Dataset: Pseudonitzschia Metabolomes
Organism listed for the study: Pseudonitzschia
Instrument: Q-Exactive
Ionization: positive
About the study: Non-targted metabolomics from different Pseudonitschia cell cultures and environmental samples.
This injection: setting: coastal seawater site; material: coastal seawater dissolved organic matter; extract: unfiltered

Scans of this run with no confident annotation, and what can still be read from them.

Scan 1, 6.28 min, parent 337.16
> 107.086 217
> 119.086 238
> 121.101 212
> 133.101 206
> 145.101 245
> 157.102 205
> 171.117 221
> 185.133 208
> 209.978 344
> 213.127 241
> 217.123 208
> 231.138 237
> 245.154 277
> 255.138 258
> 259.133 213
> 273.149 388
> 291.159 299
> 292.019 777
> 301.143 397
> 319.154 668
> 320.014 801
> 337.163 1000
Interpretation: Likely calcium adduct ion: CaC13H31NO4S+.

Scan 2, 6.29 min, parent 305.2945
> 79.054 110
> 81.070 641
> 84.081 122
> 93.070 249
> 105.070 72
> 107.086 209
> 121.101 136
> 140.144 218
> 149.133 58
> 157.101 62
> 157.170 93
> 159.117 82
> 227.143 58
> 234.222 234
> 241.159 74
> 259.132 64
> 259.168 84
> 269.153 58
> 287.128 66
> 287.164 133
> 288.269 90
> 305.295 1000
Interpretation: By mass alone: 157.170 C9H21N2+, 149.133 C11H17+, 140.144 C9H18N+, 121.101 C9H13+, 107.086 C8H11+, 105.070 C8H9+, 93.070 C7H9+, 84.081 C5H10N+, 81.070 C6H9+, 79.054 C6H7+.

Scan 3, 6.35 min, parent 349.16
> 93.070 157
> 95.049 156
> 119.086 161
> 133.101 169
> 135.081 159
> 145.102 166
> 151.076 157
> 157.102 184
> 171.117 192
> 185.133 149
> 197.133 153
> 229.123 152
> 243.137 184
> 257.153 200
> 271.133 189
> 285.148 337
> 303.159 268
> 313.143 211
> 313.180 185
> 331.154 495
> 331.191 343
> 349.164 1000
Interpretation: Likely calcium adduct ion: CaC14H31NO4S+.

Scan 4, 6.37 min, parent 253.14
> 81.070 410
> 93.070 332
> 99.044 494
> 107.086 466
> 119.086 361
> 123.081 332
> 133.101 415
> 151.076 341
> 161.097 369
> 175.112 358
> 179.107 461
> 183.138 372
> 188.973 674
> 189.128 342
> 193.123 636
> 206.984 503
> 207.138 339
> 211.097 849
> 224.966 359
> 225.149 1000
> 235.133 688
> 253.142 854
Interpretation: By mass alone: 99.044 C5H7O2+, 81.070 C6H9+.

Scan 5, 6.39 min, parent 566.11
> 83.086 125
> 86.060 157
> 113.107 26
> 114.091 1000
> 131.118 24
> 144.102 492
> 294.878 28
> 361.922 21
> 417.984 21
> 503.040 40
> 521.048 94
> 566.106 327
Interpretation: By mass alone: 144.102 C7H14NO2+, 114.091 C6H12NO+, 86.060 C4H8NO+, 83.086 C6H11+.

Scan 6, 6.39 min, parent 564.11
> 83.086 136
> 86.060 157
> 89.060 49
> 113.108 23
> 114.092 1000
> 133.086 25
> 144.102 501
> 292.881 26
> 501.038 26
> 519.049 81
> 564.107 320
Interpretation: By mass alone: 144.102 C7H14NO2+, 114.092 C6H12NO+, 86.060 C4H8NO+, 83.086 C6H11+.

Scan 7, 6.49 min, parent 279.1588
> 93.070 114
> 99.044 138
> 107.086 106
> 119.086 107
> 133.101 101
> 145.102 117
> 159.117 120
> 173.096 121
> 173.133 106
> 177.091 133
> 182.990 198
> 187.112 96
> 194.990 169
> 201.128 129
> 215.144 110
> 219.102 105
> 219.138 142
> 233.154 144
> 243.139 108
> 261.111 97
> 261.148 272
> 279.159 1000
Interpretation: By mass alone: 173.133 C13H17+, 159.117 C12H15+, 145.102 C11H13+, 133.101 C10H13+, 119.086 C9H11+, 107.086 C8H11+, 99.044 C5H7O2+, 93.070 C7H9+.

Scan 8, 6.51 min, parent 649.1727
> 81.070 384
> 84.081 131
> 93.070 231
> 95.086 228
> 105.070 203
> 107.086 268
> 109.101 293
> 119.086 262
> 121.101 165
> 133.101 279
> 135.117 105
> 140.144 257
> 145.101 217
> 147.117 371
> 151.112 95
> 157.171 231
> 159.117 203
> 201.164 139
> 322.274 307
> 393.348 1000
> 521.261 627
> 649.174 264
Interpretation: By mass alone: 159.117 C12H15+, 157.171 C9H21N2+, 147.117 C11H15+, 145.101 C11H13+, 140.144 C9H18N+, 135.117 C10H15+, 133.101 C10H13+, 121.101 C9H13+, 119.086 C9H11+, 109.101 C8H13+, 107.086 C8H11+, 105.070 C8H9+, 95.086 C7H11+, 93.070 C7H9+, 84.081 C5H10N+, 81.070 C6H9+.

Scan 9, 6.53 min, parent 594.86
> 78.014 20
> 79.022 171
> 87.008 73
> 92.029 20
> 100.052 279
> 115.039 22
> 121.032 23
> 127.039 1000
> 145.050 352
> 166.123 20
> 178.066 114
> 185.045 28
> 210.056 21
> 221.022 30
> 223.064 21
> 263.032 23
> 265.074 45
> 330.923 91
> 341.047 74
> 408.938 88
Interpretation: By mass alone: 127.039 C6H7O3+, 87.008 C3H3O3+.

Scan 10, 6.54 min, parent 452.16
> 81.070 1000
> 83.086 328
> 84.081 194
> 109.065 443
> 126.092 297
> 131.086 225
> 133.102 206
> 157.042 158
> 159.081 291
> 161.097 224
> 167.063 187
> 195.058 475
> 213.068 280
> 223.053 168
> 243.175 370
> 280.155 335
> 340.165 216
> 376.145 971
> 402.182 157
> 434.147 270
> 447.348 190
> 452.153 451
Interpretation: By mass alone: 133.102 C10H13+, 131.086 C10H11+, 126.092 C7H12NO+, 109.065 C7H9O+, 84.081 C5H10N+, 83.086 C6H11+, 81.070 C6H9+.

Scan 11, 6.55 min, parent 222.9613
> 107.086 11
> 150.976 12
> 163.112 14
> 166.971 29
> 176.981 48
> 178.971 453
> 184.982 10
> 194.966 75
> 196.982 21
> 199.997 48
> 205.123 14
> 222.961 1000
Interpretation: Likely inorganic or metal-containing ion.

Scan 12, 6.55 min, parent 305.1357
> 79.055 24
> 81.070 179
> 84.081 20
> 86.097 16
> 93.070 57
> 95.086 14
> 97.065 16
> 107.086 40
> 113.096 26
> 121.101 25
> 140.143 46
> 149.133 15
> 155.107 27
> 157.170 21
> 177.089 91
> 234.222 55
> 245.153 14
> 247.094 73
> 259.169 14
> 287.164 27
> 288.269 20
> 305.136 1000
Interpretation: By mass alone: 155.107 C9H15O2+, 149.133 C11H17+, 140.143 C9H18N+, 121.101 C9H13+, 113.096 C7H13O+, 107.086 C8H11+, 97.065 C6H9O+, 95.086 C7H11+, 93.070 C7H9+, 86.097 C5H12N+, 84.081 C5H10N+, 81.070 C6H9+, 79.055 C6H7+.

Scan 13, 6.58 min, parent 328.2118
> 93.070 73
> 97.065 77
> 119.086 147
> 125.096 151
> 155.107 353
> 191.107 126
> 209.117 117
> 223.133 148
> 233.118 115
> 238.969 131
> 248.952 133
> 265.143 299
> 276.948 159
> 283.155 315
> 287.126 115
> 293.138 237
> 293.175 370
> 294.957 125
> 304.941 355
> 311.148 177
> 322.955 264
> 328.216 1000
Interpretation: By mass alone: 155.107 C9H15O2+, 125.096 C8H13O+, 119.086 C9H11+, 97.065 C6H9O+, 93.070 C7H9+.

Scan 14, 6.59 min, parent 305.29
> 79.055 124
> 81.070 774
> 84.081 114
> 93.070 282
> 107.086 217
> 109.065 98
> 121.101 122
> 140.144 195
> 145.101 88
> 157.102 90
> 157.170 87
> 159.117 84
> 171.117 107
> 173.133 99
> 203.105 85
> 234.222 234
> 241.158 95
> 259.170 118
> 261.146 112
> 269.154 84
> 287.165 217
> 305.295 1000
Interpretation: By mass alone: 157.170 C9H21N2+, 93.070 C7H9+, 84.081 C5H10N+, 81.070 C6H9+, 79.055 C6H7+.

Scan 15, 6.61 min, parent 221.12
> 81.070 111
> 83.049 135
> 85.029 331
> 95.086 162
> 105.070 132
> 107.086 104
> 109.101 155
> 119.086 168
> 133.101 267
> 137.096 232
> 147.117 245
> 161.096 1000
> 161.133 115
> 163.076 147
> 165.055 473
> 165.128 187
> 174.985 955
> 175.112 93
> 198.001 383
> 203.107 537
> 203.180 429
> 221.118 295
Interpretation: Unknown.

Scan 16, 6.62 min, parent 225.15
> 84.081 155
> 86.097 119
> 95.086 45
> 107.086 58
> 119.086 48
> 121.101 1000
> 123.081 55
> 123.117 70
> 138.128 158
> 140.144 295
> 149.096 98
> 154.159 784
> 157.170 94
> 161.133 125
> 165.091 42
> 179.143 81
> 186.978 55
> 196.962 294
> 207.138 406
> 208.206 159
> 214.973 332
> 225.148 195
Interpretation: By mass alone: 161.133 C12H17+, 149.096 C10H13O+, 123.117 C9H15+, 123.081 C8H11O+, 121.101 C9H13+, 107.086 C8H11+.

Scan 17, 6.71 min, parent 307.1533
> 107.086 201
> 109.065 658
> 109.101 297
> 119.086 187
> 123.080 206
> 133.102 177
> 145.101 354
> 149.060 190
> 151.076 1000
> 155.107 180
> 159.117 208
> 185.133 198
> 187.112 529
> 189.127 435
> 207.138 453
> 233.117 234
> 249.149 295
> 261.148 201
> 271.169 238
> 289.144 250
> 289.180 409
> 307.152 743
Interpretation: By mass alone: 159.117 C12H15+, 145.101 C11H13+, 133.102 C10H13+, 119.086 C9H11+, 109.101 C8H13+, 109.065 C7H9O+, 107.086 C8H11+.

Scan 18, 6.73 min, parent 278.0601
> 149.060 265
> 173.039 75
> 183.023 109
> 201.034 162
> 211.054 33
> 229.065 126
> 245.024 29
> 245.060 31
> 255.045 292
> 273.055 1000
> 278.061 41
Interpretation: Likely metal adduct ion.

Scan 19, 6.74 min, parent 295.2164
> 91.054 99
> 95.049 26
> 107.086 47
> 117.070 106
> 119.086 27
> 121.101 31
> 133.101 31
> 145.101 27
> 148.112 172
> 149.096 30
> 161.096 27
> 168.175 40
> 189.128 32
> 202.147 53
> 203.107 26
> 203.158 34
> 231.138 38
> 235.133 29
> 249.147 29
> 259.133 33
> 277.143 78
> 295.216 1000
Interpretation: Possibly a dimer of the ion at 148.112. By mass alone: 168.175 C11H22N+, 148.112 C10H14N+, 145.101 C11H13+, 133.101 C10H13+, 121.101 C9H13+, 119.086 C9H11+, 117.070 C9H9+, 107.086 C8H11+, 95.049 C6H7O+, 91.054 C7H7+.

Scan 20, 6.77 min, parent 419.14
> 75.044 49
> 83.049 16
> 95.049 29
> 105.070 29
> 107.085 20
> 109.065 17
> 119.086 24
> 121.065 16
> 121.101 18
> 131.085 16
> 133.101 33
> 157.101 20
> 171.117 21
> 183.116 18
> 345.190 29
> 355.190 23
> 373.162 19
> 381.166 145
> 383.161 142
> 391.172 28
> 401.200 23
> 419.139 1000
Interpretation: By mass alone: 171.117 C13H15+, 157.101 C12H13+, 133.101 C10H13+, 131.085 C10H11+, 121.101 C9H13+, 119.086 C9H11+, 107.085 C8H11+, 105.070 C8H9+, 95.049 C6H7O+, 75.044 C3H7O2+.

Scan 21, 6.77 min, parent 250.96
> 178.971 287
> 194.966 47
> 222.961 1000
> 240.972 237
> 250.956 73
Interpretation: Likely inorganic or metal-containing ion.

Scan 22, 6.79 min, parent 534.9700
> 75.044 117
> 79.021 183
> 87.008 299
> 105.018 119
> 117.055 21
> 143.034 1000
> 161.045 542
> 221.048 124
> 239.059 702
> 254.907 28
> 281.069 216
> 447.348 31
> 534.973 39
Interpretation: By mass alone: 105.018 C3H5O4+, 87.008 C3H3O3+, 75.044 C3H7O2+.
